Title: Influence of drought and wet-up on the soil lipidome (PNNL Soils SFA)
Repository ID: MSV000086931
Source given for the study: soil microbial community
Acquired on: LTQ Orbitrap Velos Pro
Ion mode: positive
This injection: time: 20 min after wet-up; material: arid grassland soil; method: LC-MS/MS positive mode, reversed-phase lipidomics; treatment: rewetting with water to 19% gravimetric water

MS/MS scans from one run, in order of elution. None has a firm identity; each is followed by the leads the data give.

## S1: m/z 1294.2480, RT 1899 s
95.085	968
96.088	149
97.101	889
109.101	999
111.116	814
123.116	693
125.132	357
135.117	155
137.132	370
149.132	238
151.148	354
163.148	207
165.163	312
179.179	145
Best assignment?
Fragments with one fitting formula: 165.163 C12H21+, 163.148 C12H19+, 151.148 C11H19+, 149.132 C11H17+, 137.132 C10H17+, 135.117 C10H15+, 125.132 C9H17+, 123.116 C9H15+, 111.116 C8H15+, 109.101 C8H13+, 97.101 C7H13+, 95.085 C7H11+. Formula: undetermined. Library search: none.

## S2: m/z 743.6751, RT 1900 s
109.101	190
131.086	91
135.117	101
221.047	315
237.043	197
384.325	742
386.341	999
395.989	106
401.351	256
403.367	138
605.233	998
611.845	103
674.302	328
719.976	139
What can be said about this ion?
Fragments with one fitting formula: 135.117 C10H15+, 109.101 C8H13+. Formula: undetermined. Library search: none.

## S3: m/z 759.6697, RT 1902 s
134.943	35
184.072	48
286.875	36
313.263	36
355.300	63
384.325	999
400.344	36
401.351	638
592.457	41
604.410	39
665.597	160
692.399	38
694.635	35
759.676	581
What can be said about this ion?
Candidate ion formulas, none certain: C44H92N2O5P+, score 0.12. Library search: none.

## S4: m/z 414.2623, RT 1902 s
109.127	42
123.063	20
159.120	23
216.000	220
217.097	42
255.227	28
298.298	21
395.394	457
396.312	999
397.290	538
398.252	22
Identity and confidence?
The ion is C25H36NO4+. This scan alone may not settle the call. Much of the strong signal is not assigned to this ion.

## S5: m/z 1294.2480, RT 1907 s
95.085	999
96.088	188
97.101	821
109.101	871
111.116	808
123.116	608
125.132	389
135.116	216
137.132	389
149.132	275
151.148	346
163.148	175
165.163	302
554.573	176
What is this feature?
Fragments with one fitting formula: 165.163 C12H21+, 163.148 C12H19+, 151.148 C11H19+, 149.132 C11H17+, 137.132 C10H17+, 135.116 C10H15+, 125.132 C9H17+, 123.116 C9H15+, 111.116 C8H15+, 109.101 C8H13+, 97.101 C7H13+, 95.085 C7H11+. Formula: undetermined. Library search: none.

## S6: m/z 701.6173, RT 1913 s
105.069	43	C8H9+
117.069	28
131.085	42	C10H11+
355.299	114	C25H39O+
367.298	40	C26H39O+
384.325	999	C26H42NO+
401.351	228	C26H45N2O+
What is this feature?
[M+H]+ of C44H80N2O4; a weak lead is CCCCCCC(O)CCCCCCCCCCC(=O)NCc1cccc(CNC(=O)CCCCCCCCCCC(O)CCCCCC)c1 or something close to it. Confidence 0.53.
Ranked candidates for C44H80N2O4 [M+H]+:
- CCCCCCC(O)CCCCCCCCCCC(=O)NCc1cccc(CNC(=O)CCCCCCCCCCC(O)CCCCCC)c1, p=0.53
- other, p=0.47

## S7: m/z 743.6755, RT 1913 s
97.101	109	C7H13+
109.100	126	C8H13+
123.116	101	C9H15+
221.048	230
237.042	271
314.112	142
383.180	114
384.325	839	C26H42NO+
386.340	999	C26H44NO+
401.351	300
403.366	224
605.234	930
674.302	586
726.329	132
Identity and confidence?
Ion formula probably C49H88N2NaO+. This scan alone may not settle the call. Confidence 0.80.

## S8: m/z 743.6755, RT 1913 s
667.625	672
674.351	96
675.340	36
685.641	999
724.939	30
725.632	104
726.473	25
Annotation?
Ion formula probably C49H88N2NaO+. This scan alone may not settle the call.

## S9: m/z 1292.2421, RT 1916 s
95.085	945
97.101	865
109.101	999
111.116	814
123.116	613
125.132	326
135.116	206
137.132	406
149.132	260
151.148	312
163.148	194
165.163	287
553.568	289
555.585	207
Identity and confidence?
Fragments with one fitting formula: 165.163 C12H21+, 163.148 C12H19+, 151.148 C11H19+, 149.132 C11H17+, 137.132 C10H17+, 135.116 C10H15+, 125.132 C9H17+, 123.116 C9H15+, 111.116 C8H15+, 109.101 C8H13+, 97.101 C7H13+, 95.085 C7H11+. Formula: undetermined. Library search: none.

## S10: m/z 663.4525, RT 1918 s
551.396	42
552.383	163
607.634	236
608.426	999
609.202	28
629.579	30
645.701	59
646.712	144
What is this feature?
The ion is C42H64O4P+. This scan alone may not settle the call.

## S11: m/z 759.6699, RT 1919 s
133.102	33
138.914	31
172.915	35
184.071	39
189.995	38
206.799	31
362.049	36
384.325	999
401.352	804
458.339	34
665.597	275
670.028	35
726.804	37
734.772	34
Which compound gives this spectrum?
Candidate ion formulas, none certain: C44H92N2O5P+, score 0.08. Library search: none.

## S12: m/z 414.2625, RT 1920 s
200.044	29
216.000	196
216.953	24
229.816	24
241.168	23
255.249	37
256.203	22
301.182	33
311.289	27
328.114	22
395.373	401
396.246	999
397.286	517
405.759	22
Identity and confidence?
Ion formula probably C25H36NO4+.

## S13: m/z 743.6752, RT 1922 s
95.085	112	C7H11+
97.101	177	C7H13+
109.101	121	C8H13+
221.048	225
237.043	214
239.058	134
383.181	134
384.325	771	C26H42NO+
386.341	999	C26H44NO+
401.351	537	C26H45N2O+
403.367	378	C26H47N2O+
605.234	884
606.246	127
674.305	835
Which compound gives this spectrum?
Ion formula probably C49H88N2NaO+. This scan alone may not settle the call. Confidence 0.77.

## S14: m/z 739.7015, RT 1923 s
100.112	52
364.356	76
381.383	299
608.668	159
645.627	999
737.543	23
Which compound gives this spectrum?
Fragments with one fitting formula: 100.112 C6H14N+. Candidate ion formulas, none certain: C49H91N2O2+, score 0.39. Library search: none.

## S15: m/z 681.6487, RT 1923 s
100.112	131	C6H14N+
364.356	219	C24H46NO+
381.383	838	C24H49N2O+
645.627	999	C42H81N2O2+ loss of 2 H2O
Annotation?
[M+H]+ of C42H84N2O4; a weak lead is CCCCCCC(O)CCCCCCCCCCC(=O)NCCCCCCNC(=O)CCCCCCCCCCC(O)CCCCCC or something close to it. Confidence 0.58.
Ranked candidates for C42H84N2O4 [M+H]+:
- CCCCCCC(O)CCCCCCCCCCC(=O)NCCCCCCNC(=O)CCCCCCCCCCC(O)CCCCCC, p=0.58
- other, p=0.42

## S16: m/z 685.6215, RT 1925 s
105.069	78	C8H9+
122.096	21
131.085	37
282.279	21
355.299	77	C25H39O+
367.298	24
384.325	644	C26H42NO+
386.341	999	C26H44NO+
401.352	128	C26H45N2O+
403.367	123	C26H47N2O+
667.643	32
What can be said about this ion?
Ion formula probably C44H81N2O3+. Confidence 0.67.
Ranked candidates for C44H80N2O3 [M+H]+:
- CCCCCCCCCCCCCCCCCC(=O)NCc1cccc(CNC(=O)CCCCCCCCCCC(O)CCCCCC)c1, p=0.15
- CCCCCCCCCCCCCCCCCC(=O)NCc1ccc(CNC(=O)CCCCCCCCCCC(O)CCCCCC)cc1 (in silico), p=0.04
- other, p=0.81

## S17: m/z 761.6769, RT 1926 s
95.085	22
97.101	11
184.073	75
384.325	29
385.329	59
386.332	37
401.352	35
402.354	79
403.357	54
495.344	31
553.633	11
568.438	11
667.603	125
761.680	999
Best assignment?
Fragments with one fitting formula: 97.101 C7H13+, 95.085 C7H11+. Formula: undetermined. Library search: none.

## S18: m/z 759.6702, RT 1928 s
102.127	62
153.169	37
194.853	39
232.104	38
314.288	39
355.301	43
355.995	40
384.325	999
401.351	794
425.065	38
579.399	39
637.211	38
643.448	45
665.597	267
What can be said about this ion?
Fragments with one fitting formula: 102.127 C6H16N+. Candidate ion formulas, none certain: C44H92N2O5P+, score 0.11. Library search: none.

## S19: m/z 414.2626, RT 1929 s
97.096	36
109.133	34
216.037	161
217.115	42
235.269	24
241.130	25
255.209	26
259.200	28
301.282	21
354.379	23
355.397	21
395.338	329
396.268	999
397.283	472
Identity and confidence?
The ion is C25H36NO4+. This scan alone may not settle the call. Much of the strong signal is not assigned to this ion.

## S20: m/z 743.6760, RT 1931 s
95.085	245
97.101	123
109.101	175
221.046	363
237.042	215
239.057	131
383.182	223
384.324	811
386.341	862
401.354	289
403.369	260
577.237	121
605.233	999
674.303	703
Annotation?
Ion formula probably C49H88N2NaO+. This scan alone may not settle the call.

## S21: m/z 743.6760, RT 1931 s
667.617	723
674.325	91
675.354	32
685.609	999	C46H80NNaO+•
686.428	30
725.603	88
726.534	43
What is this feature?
Ion formula probably C49H88N2NaO+. This scan alone may not settle the call. Confidence 0.80.

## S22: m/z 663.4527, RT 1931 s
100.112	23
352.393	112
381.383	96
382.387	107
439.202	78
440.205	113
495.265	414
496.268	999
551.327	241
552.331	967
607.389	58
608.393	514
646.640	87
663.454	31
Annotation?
The ion is C42H64O4P+. Much of the strong signal is not assigned to this ion.

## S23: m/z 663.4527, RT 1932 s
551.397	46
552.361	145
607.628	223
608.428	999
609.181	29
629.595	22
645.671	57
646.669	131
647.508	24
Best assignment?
The ion is C42H64O4P+. This scan alone may not settle the call.

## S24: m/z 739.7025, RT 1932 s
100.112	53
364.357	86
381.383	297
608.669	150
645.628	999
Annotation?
Candidate ion formulas, none certain: C49H91N2O2+, score 0.64. Assuming C49H91N2O2+: fragments: 645.628 C42H81N2O2+, 608.669 C41H86NO+, 381.383 C24H49N2O+, 364.357 C24H46NO+, 100.112 C6H14N+. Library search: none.

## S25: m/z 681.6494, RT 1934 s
100.112	128	C6H14N+
364.357	213	C24H46NO+
381.383	830	C24H49N2O+
645.628	999	C42H81N2O2+ loss of 2 H2O
What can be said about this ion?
[M+H]+ of C42H84N2O4; a weak lead is CCCCCCC(O)CCCCCCCCCCC(=O)NCCCCCCNC(=O)CCCCCCCCCCC(O)CCCCCC or something close to it. Confidence 0.58.
Ranked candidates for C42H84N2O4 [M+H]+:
- CCCCCCC(O)CCCCCCCCCCC(=O)NCCCCCCNC(=O)CCCCCCCCCCC(O)CCCCCC, p=0.58
- other, p=0.42

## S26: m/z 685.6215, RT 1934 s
105.069	80	C8H9+
117.069	20
131.085	37
282.279	22
355.299	73	C25H39O+
367.298	20
384.325	627	C26H42NO+
386.341	999	C26H44NO+
401.352	136	C26H45N2O+
403.367	119	C26H47N2O+
667.641	28
Which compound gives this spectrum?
Ion formula probably C44H81N2O3+. Confidence 0.67.
Ranked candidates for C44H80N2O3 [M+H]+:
- CCCCCCCCCCCCCCCCCC(=O)NCc1cccc(CNC(=O)CCCCCCCCCCC(O)CCCCCC)c1, p=0.15
- CCCCCCCCCCCCCCCCCC(=O)NCc1ccc(CNC(=O)CCCCCCCCCCC(O)CCCCCC)cc1 (in silico), p=0.04
- other, p=0.81

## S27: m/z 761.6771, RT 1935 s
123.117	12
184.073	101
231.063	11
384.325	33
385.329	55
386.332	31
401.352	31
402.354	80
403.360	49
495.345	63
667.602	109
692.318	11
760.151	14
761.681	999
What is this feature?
Fragments with one fitting formula: 123.117 C9H15+. Formula: undetermined. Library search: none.

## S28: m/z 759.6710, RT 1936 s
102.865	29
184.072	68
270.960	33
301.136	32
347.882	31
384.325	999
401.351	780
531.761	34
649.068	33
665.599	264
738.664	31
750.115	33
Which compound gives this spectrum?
Candidate ion formulas, none certain: C44H92N2O5P+, score 0.21. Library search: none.

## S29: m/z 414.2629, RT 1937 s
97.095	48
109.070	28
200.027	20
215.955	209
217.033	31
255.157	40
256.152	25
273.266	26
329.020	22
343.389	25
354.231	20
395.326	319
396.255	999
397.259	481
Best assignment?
The ion is C25H36NO4+. This scan alone may not settle the call.
